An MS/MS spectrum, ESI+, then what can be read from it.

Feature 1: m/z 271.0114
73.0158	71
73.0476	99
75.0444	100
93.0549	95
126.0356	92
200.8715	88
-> Reads as inorganic or metal-containing ion. This scan alone may not settle the call. Confidence 0.78. tR 12 s.

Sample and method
Source given for the study: environmental samples
Mass spectrometer: Q Exactive HF
Preparation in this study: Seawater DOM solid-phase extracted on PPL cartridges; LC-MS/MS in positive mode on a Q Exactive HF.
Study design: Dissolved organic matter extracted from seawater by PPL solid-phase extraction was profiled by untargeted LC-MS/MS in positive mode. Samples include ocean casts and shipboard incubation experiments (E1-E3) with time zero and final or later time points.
Material: seawater dissolved organic matter
Extract: PPL solid-phase extraction
Setting: incubation experiment E1
Method: LC-MS/MS positive mode, Q Exactive HF
Study: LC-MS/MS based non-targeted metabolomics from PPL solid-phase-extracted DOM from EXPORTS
